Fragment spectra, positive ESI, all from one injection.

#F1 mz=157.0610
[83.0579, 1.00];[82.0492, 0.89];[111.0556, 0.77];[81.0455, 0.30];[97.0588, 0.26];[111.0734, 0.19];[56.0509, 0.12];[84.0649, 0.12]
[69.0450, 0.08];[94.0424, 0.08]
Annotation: Composition C6H9N2O3+; not identified further. A better scan would help confirm this. Elutes at 5.9 min.

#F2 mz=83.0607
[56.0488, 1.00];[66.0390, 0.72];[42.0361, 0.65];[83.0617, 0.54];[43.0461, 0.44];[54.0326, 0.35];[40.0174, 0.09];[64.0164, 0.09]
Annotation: Possibly a dimer of the ion at 42.0361. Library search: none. Formula: undetermined. Precursor loses HCN to 56.0488. Fragments with one fitting formula: 56.0488 C3H6N+, 54.0326 C3H4N+, 40.0174 C2H2N+. Elutes at 5.8 min.

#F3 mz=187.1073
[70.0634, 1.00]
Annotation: Composition C8H15N2O3+; not identified further. A better scan would help confirm this. Elutes at 5.8 min.

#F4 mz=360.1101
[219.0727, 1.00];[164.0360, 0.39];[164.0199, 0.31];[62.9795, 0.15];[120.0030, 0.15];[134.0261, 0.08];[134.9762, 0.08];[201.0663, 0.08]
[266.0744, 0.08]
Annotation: Best ion formula, uncertain: C14H19N5NaO3S+. This ion alone may not settle the call. Confidence 0.71. Elutes at 5.8 min.
Fragment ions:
  134.0261 = C4H8NO2S+
  219.0727 = C9H12N2NaO3+

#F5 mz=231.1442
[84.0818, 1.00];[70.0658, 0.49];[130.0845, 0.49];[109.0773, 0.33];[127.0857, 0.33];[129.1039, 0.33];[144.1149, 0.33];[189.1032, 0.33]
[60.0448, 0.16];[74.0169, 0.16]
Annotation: Likely formula C9H18N4O3 ([M+H]+, ion C9H19N4O3+). Class: Carboxylic acids and derivatives. A better scan would help confirm this. Confidence 0.93. Elutes at 5.9 min.
Fragment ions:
  60.0448 = C2H6NO+
  70.0658 = C4H8N+
  84.0818 = C5H10N+
  127.0857 = C6H11N2O+
Structure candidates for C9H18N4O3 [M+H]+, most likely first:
  2-acetamido-6-(diaminomethylideneamino)hexanoic acid, CC(=O)NC(CCCCN=C(N)N)C(=O)O, p=0.47
  other, p=0.53

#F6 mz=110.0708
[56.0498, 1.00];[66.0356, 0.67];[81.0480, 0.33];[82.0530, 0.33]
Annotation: Likely formula C5H7N3 ([M+H]+, ion C5H8N3+). Confidence 0.84. Elutes at 5.9 min.
Fragment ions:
  56.0498 = C3H6N+ (loss of C2H2N2)
Structure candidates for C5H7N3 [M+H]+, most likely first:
  pyridine-2,5-diamine, Nc1ccc(N)nc1, p=0.19
  4-Aminomethylpyrimidine, NCc1ccncn1, p=0.04
  other, p=0.77

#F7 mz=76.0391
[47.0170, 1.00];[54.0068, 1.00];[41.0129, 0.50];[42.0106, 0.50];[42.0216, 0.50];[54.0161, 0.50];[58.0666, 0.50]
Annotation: Best ion formula, uncertain: C2H6NO2+. Some main peaks are unassigned, so the spectrum may be mixed. Elutes at 5.9 min.

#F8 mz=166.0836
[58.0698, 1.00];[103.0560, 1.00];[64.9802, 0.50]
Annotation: Composition C7H13NNaO2+; not identified further. This ion alone may not settle the call. Some main peaks are unassigned, so the spectrum may be mixed. Elutes at 5.8 min.

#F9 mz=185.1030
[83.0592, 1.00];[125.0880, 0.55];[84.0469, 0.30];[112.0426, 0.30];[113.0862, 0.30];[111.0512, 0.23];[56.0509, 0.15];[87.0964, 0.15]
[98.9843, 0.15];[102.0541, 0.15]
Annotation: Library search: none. Formula: undetermined. Fragments with one fitting formula: 102.0541 C4H8NO2+. Elutes at 5.8 min.

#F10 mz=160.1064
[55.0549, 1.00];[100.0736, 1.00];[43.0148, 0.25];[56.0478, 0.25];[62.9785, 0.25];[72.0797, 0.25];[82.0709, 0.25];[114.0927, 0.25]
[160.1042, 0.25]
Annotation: Composition C6H14N3O2+; not identified further. A better scan would help confirm this. Elutes at 5.9 min.

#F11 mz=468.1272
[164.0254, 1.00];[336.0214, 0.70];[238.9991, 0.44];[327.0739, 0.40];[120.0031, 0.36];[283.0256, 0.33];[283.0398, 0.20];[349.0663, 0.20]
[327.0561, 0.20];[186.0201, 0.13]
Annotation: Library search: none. Formula: undetermined. The spectrum may be mixed. Elutes at 5.9 min.

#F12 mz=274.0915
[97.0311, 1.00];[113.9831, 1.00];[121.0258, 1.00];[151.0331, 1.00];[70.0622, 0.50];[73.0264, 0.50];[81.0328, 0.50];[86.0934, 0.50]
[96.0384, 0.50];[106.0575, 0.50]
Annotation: Best ion formula, uncertain: C11H16NO7+. The call may need more than this one scan. Some main peaks are unassigned, so the spectrum may be mixed. Elutes at 5.9 min.

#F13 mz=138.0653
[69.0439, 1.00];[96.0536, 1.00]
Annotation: Best ion formula, uncertain: C6H8N3O+. A better scan would help confirm this. Confidence 0.85. Elutes at 5.9 min.
Fragment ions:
  69.0439 = C3H5N2+ (loss of C3H3NO)
Structure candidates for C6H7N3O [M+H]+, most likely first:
  N-pyrimidin-2-ylacetamide, CC(=O)Nc1ncccn1, p=0.10
  N-pyridazin-4-ylacetamide, CC(=O)Nc1ccnnc1, p=0.05
  N-pyrimidin-4-ylacetamide, CC(=O)Nc1ccncn1, p=0.04
  other, p=0.81

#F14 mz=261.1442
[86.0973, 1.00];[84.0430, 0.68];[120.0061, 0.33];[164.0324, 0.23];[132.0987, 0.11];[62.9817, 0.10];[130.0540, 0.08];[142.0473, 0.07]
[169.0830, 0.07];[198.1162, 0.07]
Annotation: [M+H]+ of C11H20N2O5; probably gamma-Glutamylleucine, CC(C)CC(NC(=O)CCC(N)C(=O)O)C(=O)O or a near isomer. Confidence 0.85. Elutes at 5.9 min.
Fragment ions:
  84.0430 = C4H6NO+
  86.0973 = C5H12N+
Structure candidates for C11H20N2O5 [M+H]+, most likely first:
  gamma-Glutamylleucine, CC(C)CC(NC(=O)CCC(N)C(=O)O)C(=O)O, p=0.45
  gamma-Glu-Ile, CCC(C)C(NC(=O)CCC(N)C(=O)O)C(=O)O, p=0.05
  CC(C)CC(NC(CCC(N)=O)C(=O)O)C(=O)O, p=0.04
  Glu-Leu, CC(C)CC(NC(=O)C(N)CCC(=O)O)C(=O)O, p=0.03
  other, p=0.43

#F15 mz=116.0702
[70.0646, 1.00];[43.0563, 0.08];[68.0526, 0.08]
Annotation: [M+H]+ of C5H9NO2; probably Proline, O=C(O)C1CCCN1 or a near isomer. Class: Carboxylic acids and derivatives. Confidence 0.80. Elutes at 5.9 min.
Fragment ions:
  70.0646 = C4H8N+ (loss of CH2O2)
Structure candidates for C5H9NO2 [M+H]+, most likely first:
  Proline, O=C(O)C1CCCN1, p=0.47
  other, p=0.53

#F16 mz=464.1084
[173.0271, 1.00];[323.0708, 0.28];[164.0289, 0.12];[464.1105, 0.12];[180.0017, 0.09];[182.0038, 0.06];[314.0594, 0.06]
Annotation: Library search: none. Tentative formulas, best first: C23H18N3O8+, score 0.10. Elutes at 5.8 min.

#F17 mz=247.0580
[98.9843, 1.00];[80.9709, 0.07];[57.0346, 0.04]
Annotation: [M+H]+ of C6H15O8P; best candidate, uncertain: glycero-3-phospho-(1'-glycerol), O=P(O)(OCC(O)CO)OCC(O)CO. Confidence 0.68. Elutes at 5.8 min.
Fragment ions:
  57.0346 = C3H5O+
  98.9843 = H4O4P+
Structure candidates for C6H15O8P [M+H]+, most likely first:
  glycero-3-phospho-(1'-glycerol), O=P(O)(OCC(O)CO)OCC(O)CO, p=0.68
  O=P(O)(OCC(O)CO)OC(CO)CO, p=0.04
  other, p=0.28

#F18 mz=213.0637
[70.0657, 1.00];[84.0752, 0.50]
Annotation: Likely formula C7H14N2O3 ([M+K]+, ion C7H14KN2O3+). This ion alone may not settle the call. Confidence 0.88. Elutes at 5.9 min.
Fragment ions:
  70.0657 = C4H8N+

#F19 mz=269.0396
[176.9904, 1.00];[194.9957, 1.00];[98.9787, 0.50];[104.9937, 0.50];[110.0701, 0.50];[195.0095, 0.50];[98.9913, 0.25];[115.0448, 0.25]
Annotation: Composition C6H15NaO8P+; not identified further. This ion alone may not settle the call. Some main peaks are unassigned, so the spectrum may be mixed. Elutes at 5.8 min.

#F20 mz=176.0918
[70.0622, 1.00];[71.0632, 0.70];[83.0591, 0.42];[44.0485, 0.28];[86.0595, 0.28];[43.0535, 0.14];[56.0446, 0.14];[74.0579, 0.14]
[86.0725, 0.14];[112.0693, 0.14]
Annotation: Best ion formula, uncertain: C7H14NO4+. A better scan would help confirm this. Elutes at 5.9 min.

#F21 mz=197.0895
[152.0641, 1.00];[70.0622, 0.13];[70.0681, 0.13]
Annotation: Composition C7H14N2NaO3+; not identified further. This ion alone may not settle the call. Some main peaks are unassigned, so the spectrum may be mixed. Elutes at 5.8 min.

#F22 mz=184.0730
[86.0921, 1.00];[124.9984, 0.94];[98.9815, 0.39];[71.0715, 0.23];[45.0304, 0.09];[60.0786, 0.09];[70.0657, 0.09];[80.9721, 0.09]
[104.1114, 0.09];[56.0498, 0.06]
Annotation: Composition C5H15NO4P+; not identified further. A better scan would help confirm this. Some main peaks are unassigned, so the spectrum may be mixed. Elutes at 5.9 min.

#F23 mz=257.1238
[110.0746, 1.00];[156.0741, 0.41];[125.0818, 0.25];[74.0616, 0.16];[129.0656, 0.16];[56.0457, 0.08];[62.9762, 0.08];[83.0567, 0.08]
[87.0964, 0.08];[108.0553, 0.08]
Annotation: Composition C10H17N4O4+; not identified further. This ion alone may not settle the call. Some main peaks are unassigned, so the spectrum may be mixed. Elutes at 5.9 min.

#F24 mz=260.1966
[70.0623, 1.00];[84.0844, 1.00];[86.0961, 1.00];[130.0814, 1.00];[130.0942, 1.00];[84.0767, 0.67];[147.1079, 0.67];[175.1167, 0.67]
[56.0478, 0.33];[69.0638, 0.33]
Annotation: Best ion formula, uncertain: C12H26N3O3+. Some main peaks are unassigned, so the spectrum may be mixed. Elutes at 5.9 min.

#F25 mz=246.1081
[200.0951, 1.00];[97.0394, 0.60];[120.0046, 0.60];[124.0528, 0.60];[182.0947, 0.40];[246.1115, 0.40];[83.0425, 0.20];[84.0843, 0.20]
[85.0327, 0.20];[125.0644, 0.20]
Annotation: Best ion formula, uncertain: C12H17NNaO3+. This ion alone may not settle the call. Some main peaks are unassigned, so the spectrum may be mixed. Elutes at 5.9 min.

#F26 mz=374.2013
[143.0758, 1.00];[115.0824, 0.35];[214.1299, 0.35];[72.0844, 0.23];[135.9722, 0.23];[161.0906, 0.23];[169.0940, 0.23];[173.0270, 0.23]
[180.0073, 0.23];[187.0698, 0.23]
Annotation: Best ion formula, uncertain: C15H28N5O6+. A better scan would help confirm this. Some main peaks are unassigned, so the spectrum may be mixed. Elutes at 5.9 min.

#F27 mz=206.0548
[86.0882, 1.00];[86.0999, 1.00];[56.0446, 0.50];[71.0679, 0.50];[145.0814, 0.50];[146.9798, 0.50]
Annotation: Composition C5H14NNaO4P+; not identified further. This ion alone may not settle the call. Some main peaks are unassigned, so the spectrum may be mixed. Elutes at 5.9 min.

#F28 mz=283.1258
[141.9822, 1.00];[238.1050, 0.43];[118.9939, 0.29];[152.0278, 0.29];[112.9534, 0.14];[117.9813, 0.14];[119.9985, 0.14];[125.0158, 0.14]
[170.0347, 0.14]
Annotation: Composition C11H20N2NaO5+; not identified further. This ion alone may not settle the call. Some main peaks are unassigned, so the spectrum may be mixed. Elutes at 5.9 min.

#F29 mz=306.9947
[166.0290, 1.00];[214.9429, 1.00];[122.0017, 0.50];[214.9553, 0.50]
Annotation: Best ion formula, uncertain: C6H14KNaO8P+. This ion alone may not settle the call. Elutes at 5.8 min.

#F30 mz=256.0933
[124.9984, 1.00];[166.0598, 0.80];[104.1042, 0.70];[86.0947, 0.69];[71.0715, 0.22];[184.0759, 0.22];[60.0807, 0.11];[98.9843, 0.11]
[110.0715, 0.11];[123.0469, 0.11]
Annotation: Best ion formula, uncertain: C8H19NO6P+. Elutes at 5.9 min.

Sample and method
Species: Homo sapiens
MS platform: ABI Sciex 6600 TripleTOF
Study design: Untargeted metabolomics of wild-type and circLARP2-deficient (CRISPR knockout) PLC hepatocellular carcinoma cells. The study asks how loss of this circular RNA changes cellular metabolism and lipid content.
Genotype: circLARP2 knockout
Strain: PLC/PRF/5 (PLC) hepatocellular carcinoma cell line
Material: Cultured cells
Run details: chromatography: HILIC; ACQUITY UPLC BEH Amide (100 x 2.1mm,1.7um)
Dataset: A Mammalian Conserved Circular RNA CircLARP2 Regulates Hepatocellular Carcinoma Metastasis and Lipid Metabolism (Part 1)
